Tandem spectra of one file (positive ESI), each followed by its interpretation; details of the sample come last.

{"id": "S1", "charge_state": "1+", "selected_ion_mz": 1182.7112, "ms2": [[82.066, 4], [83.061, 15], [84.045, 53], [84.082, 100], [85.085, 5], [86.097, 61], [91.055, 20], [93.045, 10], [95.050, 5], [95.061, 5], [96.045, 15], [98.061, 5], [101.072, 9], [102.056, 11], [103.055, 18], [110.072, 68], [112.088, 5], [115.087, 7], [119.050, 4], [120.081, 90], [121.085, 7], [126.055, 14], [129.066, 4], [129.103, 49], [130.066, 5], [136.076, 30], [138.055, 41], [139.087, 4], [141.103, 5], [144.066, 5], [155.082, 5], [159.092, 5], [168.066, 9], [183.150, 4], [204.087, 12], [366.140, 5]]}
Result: Fragments with one fitting formula: 129.103 C6H13N2O+, 120.081 C8H10N+, 115.087 C5H11N2O+, 112.088 C5H10N3+, 110.072 C5H8N3+, 103.055 C8H7+, 102.056 C4H8NO2+, 101.072 C4H9N2O+, 96.045 C5H6NO+, 95.061 C5H7N2+, 95.050 C6H7O+, 93.045 C5H5N2+, 91.055 C7H7+, 86.097 C5H12N+, 84.082 C5H10N+, 84.045 C4H6NO+, 83.061 C4H7N2+. Commonly read as 120.081 (phenylalanine immonium), 110.072 (histidine immonium), 91.055 (benzyl or tropylium), though other structures fit. tR 153 s.

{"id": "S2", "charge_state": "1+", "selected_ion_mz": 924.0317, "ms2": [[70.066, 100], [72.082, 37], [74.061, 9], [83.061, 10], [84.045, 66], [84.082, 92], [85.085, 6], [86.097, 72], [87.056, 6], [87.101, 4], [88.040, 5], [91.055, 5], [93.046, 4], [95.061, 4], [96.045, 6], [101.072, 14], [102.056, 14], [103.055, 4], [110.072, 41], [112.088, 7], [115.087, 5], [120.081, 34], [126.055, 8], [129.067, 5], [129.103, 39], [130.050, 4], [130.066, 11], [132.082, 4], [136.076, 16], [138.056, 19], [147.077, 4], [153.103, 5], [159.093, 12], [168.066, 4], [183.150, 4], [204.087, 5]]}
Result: Fragments with one fitting formula: 159.093 C10H11N2+, 153.103 C8H13N2O+, 138.056 C7H8NO2+, 136.076 C8H10NO+, 130.066 C9H8N+, 129.103 C6H13N2O+, 126.055 C6H8NO2+, 120.081 C8H10N+, 115.087 C5H11N2O+, 112.088 C5H10N3+, 110.072 C5H8N3+, 102.056 C4H8NO2+, 101.072 C4H9N2O+, 96.045 C5H6NO+, 91.055 C7H7+, 87.056 C3H7N2O+, 86.097 C5H12N+, 84.082 C5H10N+, 84.045 C4H6NO+, 83.061 C4H7N2+, 74.061 C3H8NO+, 72.082 C4H10N+, 70.066 C4H8N+. Commonly read as 136.076 (tyrosine immonium), 120.081 (phenylalanine immonium), 110.072 (histidine immonium), though other structures fit. tR 155 s.

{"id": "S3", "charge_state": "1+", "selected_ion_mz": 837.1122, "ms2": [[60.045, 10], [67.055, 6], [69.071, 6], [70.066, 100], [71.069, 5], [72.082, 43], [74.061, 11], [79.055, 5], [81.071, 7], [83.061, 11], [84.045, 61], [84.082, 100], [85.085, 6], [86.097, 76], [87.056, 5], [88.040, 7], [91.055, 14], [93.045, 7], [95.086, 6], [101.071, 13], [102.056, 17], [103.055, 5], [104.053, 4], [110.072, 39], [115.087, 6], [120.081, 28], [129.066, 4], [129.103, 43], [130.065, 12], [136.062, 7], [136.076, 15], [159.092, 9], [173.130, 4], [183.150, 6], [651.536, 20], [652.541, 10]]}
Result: Fragments with one fitting formula: 159.092 C10H11N2+, 136.076 C8H10NO+, 130.065 C9H8N+, 120.081 C8H10N+, 115.087 C5H11N2O+, 110.072 C5H8N3+, 102.056 C4H8NO2+, 101.071 C4H9N2O+, 95.086 C7H11+, 93.045 C5H5N2+, 91.055 C7H7+, 88.040 C3H6NO2+, 86.097 C5H12N+, 84.082 C5H10N+, 84.045 C4H6NO+, 83.061 C4H7N2+, 81.071 C6H9+, 74.061 C3H8NO+, 72.082 C4H10N+, 70.066 C4H8N+, 69.071 C5H9+, 67.055 C5H7+, 60.045 C2H6NO+. Commonly read as 136.076 (tyrosine immonium), 120.081 (phenylalanine immonium), 110.072 (histidine immonium), though other structures fit. tR 156 s.

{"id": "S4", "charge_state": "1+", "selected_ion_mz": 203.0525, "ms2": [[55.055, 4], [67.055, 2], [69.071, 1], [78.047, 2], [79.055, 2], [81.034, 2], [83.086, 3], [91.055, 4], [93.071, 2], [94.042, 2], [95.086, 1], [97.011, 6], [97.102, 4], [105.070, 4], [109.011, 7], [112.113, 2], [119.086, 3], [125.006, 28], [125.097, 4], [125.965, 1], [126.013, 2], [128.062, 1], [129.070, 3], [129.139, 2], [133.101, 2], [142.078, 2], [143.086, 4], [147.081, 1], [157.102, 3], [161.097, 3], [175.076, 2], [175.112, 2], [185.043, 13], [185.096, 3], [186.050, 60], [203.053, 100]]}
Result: [M+H]+ of C12H10OS; best candidate, uncertain: Diphenylsulfoxide, [O-][S+](c1ccccc1)c1ccccc1. tR 159 s.
Candidates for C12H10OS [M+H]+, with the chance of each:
- 0.62 Diphenylsulfoxide, [O-][S+](c1ccccc1)c1ccccc1
- 0.38 other
Annotated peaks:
- 55.055 C4H7+
- 91.055 C7H7+
- 97.011 C5H5S+
- 105.070 C8H9+ (C4H2OS lost)
- 109.011 C6H5S+ (C6H6O lost)
- 125.006 C6H5OS+ (C6H6 lost)
- 129.070 C10H9+ (C2H2OS lost)
- 143.086 C11H11+ (COS lost)
- 185.043 C12H9S+ (H2O lost)
- 186.050 C12H10S+•
- 203.053 C12H11OS+ precursor

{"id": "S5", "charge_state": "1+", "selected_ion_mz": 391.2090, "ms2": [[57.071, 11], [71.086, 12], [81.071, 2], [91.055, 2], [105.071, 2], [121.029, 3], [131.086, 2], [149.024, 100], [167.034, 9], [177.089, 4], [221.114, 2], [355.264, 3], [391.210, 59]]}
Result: Ion C20H32NaO6+, likely [M+Na]+ of C20H32O6; structure open. This scan alone may not settle the call. tR 159 s.
Annotated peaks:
- 57.071 C4H9+
- 71.086 C5H11+
- 149.024 C8H5O3+
- 167.034 C8H7O4+
- 391.210 C20H32NaO6+ precursor

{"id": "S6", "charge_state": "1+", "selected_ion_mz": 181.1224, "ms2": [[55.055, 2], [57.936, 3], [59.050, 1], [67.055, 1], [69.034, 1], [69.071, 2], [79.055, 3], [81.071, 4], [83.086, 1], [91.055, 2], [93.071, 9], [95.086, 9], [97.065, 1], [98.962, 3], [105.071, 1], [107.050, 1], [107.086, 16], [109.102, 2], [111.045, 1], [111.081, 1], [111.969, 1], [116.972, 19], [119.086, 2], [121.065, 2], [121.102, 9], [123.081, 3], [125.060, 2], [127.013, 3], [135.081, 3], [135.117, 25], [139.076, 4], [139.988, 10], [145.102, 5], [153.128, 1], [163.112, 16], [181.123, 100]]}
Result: [M+H]+ of C11H16O2, probably Dihydroactinidiolide, CC1(C)CCCC2(C)OC(=O)C=C12. tR 163 s.
Candidates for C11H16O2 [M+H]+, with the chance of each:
- 0.88 Dihydroactinidiolide, CC1(C)CCCC2(C)OC(=O)C=C12
- 0.12 other
Annotated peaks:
- 55.055 C4H7+
- 59.050 C3H7O+
- 67.055 C5H7+
- 69.034 C4H5O+
- 69.071 C5H9+
- 79.055 C6H7+
- 81.071 C6H9+
- 83.086 C6H11+ (C5H6O2 lost)
- 91.055 C7H7+ (C4H10O2 lost)
- 93.071 C7H9+ (C4H8O2 lost)
- 95.086 C7H11+ (C4H6O2 lost)
- 97.065 C6H9O+ (C5H8O lost)
- 105.071 C8H9+ (C3H8O2 lost)
- 107.050 C7H7O+ (C4H10O lost)
- 107.086 C8H11+ (C3H6O2 lost)
- 109.102 C8H13+ (C3H4O2 lost)
- 111.045 C6H7O2+ (C5H10 lost)
- 119.086 C9H11+ (C2H6O2 lost)
- 121.065 C8H9O+ (C3H8O lost)
- 121.102 C9H13+ (C2H4O2 lost)
- 123.081 C8H11O+ (C3H6O lost)
- 125.060 C7H9O2+ (C4H8 lost)
- 135.081 C9H11O+ (C2H6O lost)
- 135.117 C10H15+ (CH2O2 lost)
- 139.076 C8H11O2+ (C3H6 lost)
- 145.102 C11H13+ (2 H2O lost)
- 153.128 C10H17O+ (CO lost)
- 163.112 C11H15O+ (H2O lost)
- 181.123 C11H17O2+ precursor

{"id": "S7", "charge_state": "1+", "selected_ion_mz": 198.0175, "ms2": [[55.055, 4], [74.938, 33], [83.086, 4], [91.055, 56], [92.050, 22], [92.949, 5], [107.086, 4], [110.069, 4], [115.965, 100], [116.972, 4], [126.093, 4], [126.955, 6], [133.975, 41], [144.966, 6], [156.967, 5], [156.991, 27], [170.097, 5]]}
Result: No confident match or formula. tR 167 s.

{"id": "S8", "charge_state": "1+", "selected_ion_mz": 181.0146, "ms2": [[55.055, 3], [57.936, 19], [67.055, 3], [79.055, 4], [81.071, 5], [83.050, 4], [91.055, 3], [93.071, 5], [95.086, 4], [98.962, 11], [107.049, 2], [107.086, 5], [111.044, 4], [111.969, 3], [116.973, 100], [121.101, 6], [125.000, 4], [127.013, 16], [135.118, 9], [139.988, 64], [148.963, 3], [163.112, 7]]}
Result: Likely inorganic or metal-containing ion. tR 175 s.

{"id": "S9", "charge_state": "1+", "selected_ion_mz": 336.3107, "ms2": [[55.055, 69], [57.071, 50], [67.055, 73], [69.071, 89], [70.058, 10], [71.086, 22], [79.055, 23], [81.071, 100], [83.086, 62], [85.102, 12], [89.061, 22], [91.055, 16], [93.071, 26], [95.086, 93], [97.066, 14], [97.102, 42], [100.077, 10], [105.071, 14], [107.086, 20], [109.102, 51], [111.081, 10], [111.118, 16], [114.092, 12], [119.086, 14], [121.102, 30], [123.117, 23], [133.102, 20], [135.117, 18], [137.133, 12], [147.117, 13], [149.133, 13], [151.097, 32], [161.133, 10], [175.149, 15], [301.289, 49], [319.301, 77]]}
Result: Ion C18H42NO4+, likely [M+NH4]+ of C18H38O4; structure open. tR 190 s.
Annotated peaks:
- 55.055 C4H7+
- 57.071 C4H9+
- 67.055 C5H7+
- 69.071 C5H9+
- 71.086 C5H11+
- 79.055 C6H7+
- 81.071 C6H9+
- 83.086 C6H11+
- 85.102 C6H13+
- 91.055 C7H7+
- 93.071 C7H9+
- 95.086 C7H11+
- 97.066 C6H9O+
- 97.102 C7H13+
- 105.071 C8H9+
- 107.086 C8H11+
- 109.102 C8H13+
- 111.081 C7H11O+
- 111.118 C8H15+
- 119.086 C9H11+
- 121.102 C9H13+
- 123.117 C9H15+
- 133.102 C10H13+
- 135.117 C10H15+
- 137.133 C10H17+
- 147.117 C11H15+
- 149.133 C11H17+
- 151.097 C6H15O4+
- 161.133 C12H17+
- 175.149 C13H19+

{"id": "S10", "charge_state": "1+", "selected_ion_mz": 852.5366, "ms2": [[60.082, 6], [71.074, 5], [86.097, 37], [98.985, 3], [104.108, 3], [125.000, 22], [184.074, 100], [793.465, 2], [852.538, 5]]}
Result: Fragments with one fitting formula: 86.097 C5H12N+, 60.082 C3H10N+. tR 194 s.

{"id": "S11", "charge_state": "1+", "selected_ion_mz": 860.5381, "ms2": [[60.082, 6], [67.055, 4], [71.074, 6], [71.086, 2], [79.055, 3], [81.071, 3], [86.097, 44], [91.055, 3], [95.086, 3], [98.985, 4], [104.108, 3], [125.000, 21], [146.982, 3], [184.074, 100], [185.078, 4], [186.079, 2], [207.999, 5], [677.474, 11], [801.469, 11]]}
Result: Neutral losses: C3H9N to 801.469. Fragments with one fitting formula: 86.097 C5H12N+, 60.082 C3H10N+. tR 201 s.

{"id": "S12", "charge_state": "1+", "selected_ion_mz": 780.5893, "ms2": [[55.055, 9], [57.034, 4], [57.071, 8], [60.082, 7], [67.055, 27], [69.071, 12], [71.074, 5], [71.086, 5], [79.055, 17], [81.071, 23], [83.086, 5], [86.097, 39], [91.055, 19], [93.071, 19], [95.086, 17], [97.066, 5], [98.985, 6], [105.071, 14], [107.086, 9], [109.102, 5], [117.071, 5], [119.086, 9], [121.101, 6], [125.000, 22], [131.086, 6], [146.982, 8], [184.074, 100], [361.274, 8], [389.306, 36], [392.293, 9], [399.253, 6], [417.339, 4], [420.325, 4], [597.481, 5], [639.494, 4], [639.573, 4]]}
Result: Ion C45H83NO7P+, likely [M+H]+ of C45H82NO7P; structure open. tR 205 s.
Annotated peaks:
- 55.055 C4H7+
- 57.071 C4H9+
- 60.082 C3H10N+
- 67.055 C5H7+
- 69.071 C5H9+
- 71.086 C5H11+
- 79.055 C6H7+
- 81.071 C6H9+
- 83.086 C6H11+
- 86.097 C5H12N+
- 91.055 C7H7+
- 93.071 C7H9+
- 95.086 C7H11+
- 97.066 C6H9O+
- 98.985 H4O4P+
- 105.071 C8H9+
- 107.086 C8H11+
- 109.102 C8H13+
- 117.071 C9H9+
- 119.086 C9H11+
- 121.101 C9H13+
- 125.000 C2H6O4P+
- 131.086 C10H11+
- 184.074 C5H15NO4P+
- 389.306 C25H41O3+
- 392.293 C20H43NO4P+
- 399.253 C18H40O7P+

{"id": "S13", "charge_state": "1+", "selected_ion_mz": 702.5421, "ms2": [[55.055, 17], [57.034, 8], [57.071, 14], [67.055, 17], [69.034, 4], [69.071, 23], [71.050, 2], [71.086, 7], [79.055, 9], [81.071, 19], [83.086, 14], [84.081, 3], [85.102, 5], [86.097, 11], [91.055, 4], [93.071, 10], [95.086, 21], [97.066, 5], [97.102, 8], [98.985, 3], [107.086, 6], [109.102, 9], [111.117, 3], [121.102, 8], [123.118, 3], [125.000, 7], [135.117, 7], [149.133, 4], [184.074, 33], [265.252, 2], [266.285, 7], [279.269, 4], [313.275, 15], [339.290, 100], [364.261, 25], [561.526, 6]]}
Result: Ion formula C39H77NO7P+; adduct and structure open. tR 206 s.
Annotated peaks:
- 55.055 C4H7+
- 57.034 C3H5O+
- 57.071 C4H9+
- 67.055 C5H7+
- 69.071 C5H9+
- 71.086 C5H11+
- 79.055 C6H7+
- 81.071 C6H9+
- 83.086 C6H11+
- 85.102 C6H13+
- 86.097 C5H12N+
- 93.071 C7H9+
- 95.086 C7H11+
- 97.066 C6H9O+
- 97.102 C7H13+
- 107.086 C8H11+
- 109.102 C8H13+
- 121.102 C9H13+
- 125.000 C2H6O4P+
- 135.117 C10H15+
- 184.074 C5H15NO4P+
- 266.285 C18H36N+
- 279.269 C19H35O+
- 313.275 C19H37O3+
- 364.261 C22H36O4+•
- 561.526 C37H69O3+

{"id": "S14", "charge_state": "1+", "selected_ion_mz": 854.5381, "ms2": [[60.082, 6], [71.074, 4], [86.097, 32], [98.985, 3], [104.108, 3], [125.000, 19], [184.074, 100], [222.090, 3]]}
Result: Fragments with one fitting formula: 86.097 C5H12N+, 60.082 C3H10N+. tR 207 s.

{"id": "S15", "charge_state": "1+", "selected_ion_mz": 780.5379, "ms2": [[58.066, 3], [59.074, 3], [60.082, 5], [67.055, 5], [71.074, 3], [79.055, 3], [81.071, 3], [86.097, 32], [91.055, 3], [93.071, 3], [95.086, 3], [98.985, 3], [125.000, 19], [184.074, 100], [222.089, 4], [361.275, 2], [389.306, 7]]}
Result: Fragments with one fitting formula: 86.097 C5H12N+, 60.082 C3H10N+. tR 213 s.

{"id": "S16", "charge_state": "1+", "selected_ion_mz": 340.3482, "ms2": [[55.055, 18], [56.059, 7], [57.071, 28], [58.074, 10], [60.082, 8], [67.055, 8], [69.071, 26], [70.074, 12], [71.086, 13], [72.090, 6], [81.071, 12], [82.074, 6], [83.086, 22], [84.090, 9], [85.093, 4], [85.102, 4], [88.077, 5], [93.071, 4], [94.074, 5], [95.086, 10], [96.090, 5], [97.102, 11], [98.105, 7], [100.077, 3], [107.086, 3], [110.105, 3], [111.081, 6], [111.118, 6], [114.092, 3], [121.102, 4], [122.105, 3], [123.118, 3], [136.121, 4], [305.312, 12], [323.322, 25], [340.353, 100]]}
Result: Neutral losses: H2O + NH3 to 305.312. Fragments with one fitting formula: 123.118 C9H15+, 121.102 C9H13+, 111.118 C8H15+, 111.081 C7H11O+, 107.086 C8H11+, 100.077 C5H10NO+, 97.102 C7H13+, 95.086 C7H11+, 93.071 C7H9+, 88.077 C4H10NO+, 85.102 C6H13+, 83.086 C6H11+, 81.071 C6H9+, 71.086 C5H11+, 69.071 C5H9+, 67.055 C5H7+, 60.082 C3H10N+, 57.071 C4H9+, 55.055 C4H7+. tR 216 s.

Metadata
MS platform: Q Exactive Plus
Preparation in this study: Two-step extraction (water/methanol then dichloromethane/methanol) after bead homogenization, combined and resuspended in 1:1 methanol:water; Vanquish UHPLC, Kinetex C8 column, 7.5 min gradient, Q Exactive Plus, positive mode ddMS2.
Run type: pooled QC
Method: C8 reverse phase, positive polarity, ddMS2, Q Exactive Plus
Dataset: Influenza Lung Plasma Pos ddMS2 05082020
